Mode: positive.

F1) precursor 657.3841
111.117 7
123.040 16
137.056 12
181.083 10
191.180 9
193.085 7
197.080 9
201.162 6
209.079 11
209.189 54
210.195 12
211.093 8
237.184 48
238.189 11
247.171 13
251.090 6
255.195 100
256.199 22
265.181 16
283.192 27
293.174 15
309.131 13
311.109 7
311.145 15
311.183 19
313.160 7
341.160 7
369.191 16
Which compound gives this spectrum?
Composition C34H57O12+; not identified further. A better scan would help confirm this. RT 4.3 min.
Assigned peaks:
369.191 C19H29O7+
341.160 C17H25O7+
313.160 C23H21O+
311.183 C17H27O5+
311.145 C23H19O+
311.109 C22H15O2+
309.131 C16H21O6+
293.174 C17H25O4+
283.192 C16H27O4+
265.181 C16H25O3+
255.195 C15H27O3+
251.090 C13H15O5+
247.171 C16H23O2+
237.184 C15H25O2+
209.189 C14H25O+
201.162 C15H21+
193.085 C11H13O3+
191.180 C14H23+
111.117 C8H15+
Chance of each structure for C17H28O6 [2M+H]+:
30% CCCCCCCCCCC(C(=O)O)C1(C(=O)O)CCC(=O)O1
4% 2,16-dioxoheptadecanedioic acid, O=C(O)C(=O)CCCCCCCCCCCCCC(=O)C(=O)O
66% not listed

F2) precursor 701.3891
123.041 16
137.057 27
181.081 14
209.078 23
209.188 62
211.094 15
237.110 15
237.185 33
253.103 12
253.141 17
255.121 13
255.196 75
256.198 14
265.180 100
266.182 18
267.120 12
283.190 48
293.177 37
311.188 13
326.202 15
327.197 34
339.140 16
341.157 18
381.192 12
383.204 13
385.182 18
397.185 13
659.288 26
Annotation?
Tentative formulas, best first: C38H52F3N4O5+ (score 0.23, explains 95%). RT 6.1 min.

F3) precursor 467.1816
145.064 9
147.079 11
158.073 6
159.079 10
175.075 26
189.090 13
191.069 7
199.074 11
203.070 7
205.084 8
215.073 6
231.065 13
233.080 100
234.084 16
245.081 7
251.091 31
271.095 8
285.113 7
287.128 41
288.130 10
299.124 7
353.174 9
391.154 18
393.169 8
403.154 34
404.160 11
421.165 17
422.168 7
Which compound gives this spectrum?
Tentative formulas, best first: C25H27N2O7+ (score 0.15, explains 93%). RT 3.9 min.

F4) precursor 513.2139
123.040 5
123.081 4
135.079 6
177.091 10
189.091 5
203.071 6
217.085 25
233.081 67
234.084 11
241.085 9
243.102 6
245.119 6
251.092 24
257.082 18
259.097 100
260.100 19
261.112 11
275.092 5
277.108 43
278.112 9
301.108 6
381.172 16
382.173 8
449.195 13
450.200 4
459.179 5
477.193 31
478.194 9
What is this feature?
Tentatively Citrifuran D, CCC=CC=CC1(C)OC(CC2CC3OC(C)C(C)c4c(C)c(O)c(C(=O)O)c(c43)O2)=C(C(=O)O)C1=O or a related isomer (C28H32O9, [M+H]+). RT 5.2 min.
Assigned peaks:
477.193 C28H29O7+
459.179 C28H27O6+
449.195 C27H29O6+
381.172 C23H25O5+
301.108 C17H17O5+
277.108 C15H17O5+
275.092 C15H15O5+
261.112 C15H17O4+
259.097 C15H15O4+
257.082 C15H13O4+
251.092 C13H15O5+
245.119 C15H17O3+
243.102 C15H15O3+
241.085 C15H13O3+
233.081 C13H13O4+
217.085 C13H13O3+
203.071 C12H11O3+
189.091 C12H13O2+
177.091 C11H13O2+
135.079 C9H11O+
123.081 C8H11O+
Chance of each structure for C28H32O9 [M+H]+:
38% Citrifuran D, CCC=CC=CC1(C)OC(CC2CC3OC(C)C(C)c4c(C)c(O)c(C(=O)O)c(c43)O2)=C(C(=O)O)C1=O
62% not listed

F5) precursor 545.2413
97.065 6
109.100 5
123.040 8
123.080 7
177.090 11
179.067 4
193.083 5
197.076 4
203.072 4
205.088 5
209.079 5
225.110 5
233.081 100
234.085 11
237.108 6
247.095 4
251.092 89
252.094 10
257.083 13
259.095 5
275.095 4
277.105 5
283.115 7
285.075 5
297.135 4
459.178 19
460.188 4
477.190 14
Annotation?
Ion C29H37O10+, likely [M+H]+ of C29H36O10; structure open. RT 4.9 min.
Assigned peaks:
477.190 C28H29O7+
459.178 C28H27O6+
297.135 C15H21O6+
285.075 C16H13O5+
283.115 C14H19O6+
277.105 C15H17O5+
275.095 C8H19O10+
259.095 C15H15O4+
251.092 C13H15O5+
247.095 C14H15O4+
233.081 C13H13O4+
225.110 C12H17O4+
177.090 C11H13O2+
123.080 C8H11O+
109.100 C8H13+
97.065 C6H9O+

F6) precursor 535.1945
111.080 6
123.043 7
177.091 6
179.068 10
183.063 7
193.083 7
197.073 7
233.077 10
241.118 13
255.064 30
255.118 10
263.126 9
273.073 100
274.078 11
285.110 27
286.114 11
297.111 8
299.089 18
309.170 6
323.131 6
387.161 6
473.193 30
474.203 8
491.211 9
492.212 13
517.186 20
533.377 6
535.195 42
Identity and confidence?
Ion C28H32NaO9+, likely [M+Na]+ of C28H32O9; structure open. This ion alone may not settle the call. RT 5.2 min.
Assigned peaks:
535.195 C28H32NaO9+ precursor
517.186 C28H30NaO8+
473.193 C27H30NaO6+
309.170 C17H25O5+
273.073 C13H14NaO5+
241.118 C14H18NaO2+
233.077 C11H14NaO4+
193.083 C9H14NaO3+
183.063 C7H12NaO4+
179.068 C8H12NaO3+
177.091 C11H13O2+
111.080 C7H11O+

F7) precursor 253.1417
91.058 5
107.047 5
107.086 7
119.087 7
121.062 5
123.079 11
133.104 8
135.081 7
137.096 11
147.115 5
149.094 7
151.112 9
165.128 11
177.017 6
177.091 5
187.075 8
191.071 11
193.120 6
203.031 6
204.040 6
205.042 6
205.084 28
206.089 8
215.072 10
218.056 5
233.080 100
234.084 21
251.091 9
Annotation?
Tentative composition C14H21O4+. A better scan would help confirm this. Some main peaks are unassigned, so the spectrum may be mixed. RT 3.3 min.

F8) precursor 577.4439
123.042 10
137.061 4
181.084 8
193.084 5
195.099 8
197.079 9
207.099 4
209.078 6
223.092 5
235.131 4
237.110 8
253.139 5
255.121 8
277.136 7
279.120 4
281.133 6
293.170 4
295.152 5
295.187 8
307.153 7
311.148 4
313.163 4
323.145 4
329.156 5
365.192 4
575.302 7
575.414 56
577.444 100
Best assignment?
No confident match or formula. RT 7.8 min.

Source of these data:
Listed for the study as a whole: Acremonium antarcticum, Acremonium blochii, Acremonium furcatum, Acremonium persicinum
MS platform: impact HD
Preparation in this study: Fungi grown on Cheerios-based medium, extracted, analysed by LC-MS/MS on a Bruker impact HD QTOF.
Medium: Cheerios-based medium
Method: LC-MS/MS, Bruker impact HD
Project: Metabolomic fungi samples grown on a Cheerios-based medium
